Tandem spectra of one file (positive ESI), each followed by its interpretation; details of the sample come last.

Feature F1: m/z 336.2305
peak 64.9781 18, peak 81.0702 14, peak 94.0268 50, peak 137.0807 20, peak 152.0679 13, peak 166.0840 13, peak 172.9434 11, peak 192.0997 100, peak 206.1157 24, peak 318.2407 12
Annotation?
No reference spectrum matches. No confident formula. Fragments with one fitting formula: 81.0702 C6H9+. The spectrum may be mixed. Observed at 8.0 min. CE 40.

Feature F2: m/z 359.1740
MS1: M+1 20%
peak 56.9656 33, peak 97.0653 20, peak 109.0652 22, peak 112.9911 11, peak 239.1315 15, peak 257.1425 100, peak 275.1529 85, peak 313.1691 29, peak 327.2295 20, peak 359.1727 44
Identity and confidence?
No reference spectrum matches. No confident formula. Precursor loses CH2O2 to 313.1691. Fragments with one fitting formula: 109.0652 C7H9O+, 97.0653 C6H9O+. Observed at 8.0 min. CE 40.

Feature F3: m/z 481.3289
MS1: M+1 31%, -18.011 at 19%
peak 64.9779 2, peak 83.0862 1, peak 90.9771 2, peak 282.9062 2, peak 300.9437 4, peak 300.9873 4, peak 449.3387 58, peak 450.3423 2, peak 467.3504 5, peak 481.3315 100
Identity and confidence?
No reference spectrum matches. Ranked ion formulas (unconfirmed): C24H50O7P+, score 0.45. Observed at 8.0 min. CE 40.

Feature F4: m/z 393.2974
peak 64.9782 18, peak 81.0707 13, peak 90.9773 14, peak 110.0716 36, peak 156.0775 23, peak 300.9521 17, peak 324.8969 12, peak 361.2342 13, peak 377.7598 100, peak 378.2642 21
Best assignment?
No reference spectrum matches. No confident formula. Fragments with one fitting formula: 110.0716 C5H8N3+, 81.0707 C6H9+. The spectrum may be mixed. Observed at 8.0 min. CE 40.

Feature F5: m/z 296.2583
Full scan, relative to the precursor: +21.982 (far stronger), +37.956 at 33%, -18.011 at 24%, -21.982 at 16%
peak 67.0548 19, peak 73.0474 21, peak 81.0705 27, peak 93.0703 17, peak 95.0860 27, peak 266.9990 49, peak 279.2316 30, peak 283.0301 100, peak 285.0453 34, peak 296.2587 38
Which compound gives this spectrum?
Fragments: 279.2316 C18H31O2+, 81.0705 C6H9+. Tentative composition C18H34NO2+. Observed at 8.0 min. CE 40.

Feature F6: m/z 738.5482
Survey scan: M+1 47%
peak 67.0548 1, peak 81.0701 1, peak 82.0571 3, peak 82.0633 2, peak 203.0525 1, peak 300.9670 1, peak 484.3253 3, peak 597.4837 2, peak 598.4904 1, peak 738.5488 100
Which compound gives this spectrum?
Fragment formulas: 484.3253 C24H47NNaO7+, 203.0525 C6H12NaO6+, 82.0633 C3H9NNa+, 81.0701 C6H9+, 67.0548 C5H7+. A weak lead: HexCer 34:1;O3, C40H77NO9, [M+Na]+. (p = 0.57). Observed at 8.1 min. CE 40.

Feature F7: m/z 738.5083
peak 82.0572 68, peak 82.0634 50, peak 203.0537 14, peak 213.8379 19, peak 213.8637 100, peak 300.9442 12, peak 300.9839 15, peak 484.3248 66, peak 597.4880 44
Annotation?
Composition C41H73NO8P+; not identified further. This scan alone may not settle the call. The spectrum may be mixed. Observed at 8.0 min. CE 40.

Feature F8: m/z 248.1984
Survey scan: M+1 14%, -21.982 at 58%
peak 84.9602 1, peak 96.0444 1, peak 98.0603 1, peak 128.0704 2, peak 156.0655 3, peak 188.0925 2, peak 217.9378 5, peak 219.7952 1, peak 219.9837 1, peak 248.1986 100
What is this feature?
Composition C14H27NNaO+; not identified further. Another ion of the same compound would help confirm this. Observed at 8.0 min. CE 40.

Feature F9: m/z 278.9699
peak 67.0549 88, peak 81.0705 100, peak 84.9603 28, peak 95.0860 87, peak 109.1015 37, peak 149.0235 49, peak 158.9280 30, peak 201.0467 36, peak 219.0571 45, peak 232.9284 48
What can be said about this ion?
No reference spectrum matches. No confident formula. Precursor loses C2H6O to 232.9284. Fragments with one fitting formula: 67.0549 C5H7+. The spectrum may be mixed. Observed at 8.0 min. CE 40.

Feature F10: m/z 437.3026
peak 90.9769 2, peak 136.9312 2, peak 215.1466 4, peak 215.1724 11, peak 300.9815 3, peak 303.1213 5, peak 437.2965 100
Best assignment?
Composition C27H42NaO3+; not identified further. Another ion of the same compound would help confirm this. The spectrum may be mixed. Observed at 8.0 min. CE 40.

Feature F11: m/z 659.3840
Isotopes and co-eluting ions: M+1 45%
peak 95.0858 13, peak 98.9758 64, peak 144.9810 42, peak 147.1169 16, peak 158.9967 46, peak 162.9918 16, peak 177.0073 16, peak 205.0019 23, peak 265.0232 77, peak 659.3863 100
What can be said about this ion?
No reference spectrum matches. No confident formula. Fragments with one fitting formula: 147.1169 C11H15+, 95.0858 C7H11+. Observed at 8.0 min. CE 40.

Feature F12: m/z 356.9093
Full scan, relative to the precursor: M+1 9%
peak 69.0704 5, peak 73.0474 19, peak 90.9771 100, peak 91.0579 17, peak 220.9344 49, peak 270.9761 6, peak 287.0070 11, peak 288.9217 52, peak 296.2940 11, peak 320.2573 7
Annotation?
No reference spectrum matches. No confident formula. Fragments with one fitting formula: 69.0704 C5H9+. Observed at 8.1 min. CE 40.

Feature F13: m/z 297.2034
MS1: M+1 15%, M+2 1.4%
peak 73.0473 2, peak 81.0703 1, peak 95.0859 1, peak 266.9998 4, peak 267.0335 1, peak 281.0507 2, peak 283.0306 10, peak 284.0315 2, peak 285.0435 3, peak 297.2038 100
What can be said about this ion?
C15H30NaO4+; most likely C15H30O4 as [M+Na]+. No structure assigned. Observed at 8.1 min. CE 40.

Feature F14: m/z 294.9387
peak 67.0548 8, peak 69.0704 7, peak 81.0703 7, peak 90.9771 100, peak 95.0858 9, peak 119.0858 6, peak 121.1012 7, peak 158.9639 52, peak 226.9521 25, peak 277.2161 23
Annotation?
Reads as salt cluster ion (C4O4F6Na3+). (p = 0.97) The spectrum may be mixed. Observed at 8.0 min. CE 40.

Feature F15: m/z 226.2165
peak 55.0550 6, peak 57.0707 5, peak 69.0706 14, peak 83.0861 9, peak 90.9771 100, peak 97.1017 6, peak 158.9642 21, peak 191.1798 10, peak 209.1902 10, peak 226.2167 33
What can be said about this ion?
Peaks explained: 209.1902 C14H25O+, 191.1798 C14H23+, 83.0861 C6H11+, 69.0706 C5H9+. Composition C14H28NO+; not identified further. Much of the strong signal is not assigned to this ion. The spectrum may be mixed. Observed at 8.0 min. CE 40.

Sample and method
Organism: Triticum aestivum
Acquired on: Thermo Q Exactive HF-X Orbitrap
This injection: strain: Zhengmai 7698; material: grain; method: positive polarity, C18; extract: 80% methanol; sample source: wheat grains; cultivar: ZM7698
Project: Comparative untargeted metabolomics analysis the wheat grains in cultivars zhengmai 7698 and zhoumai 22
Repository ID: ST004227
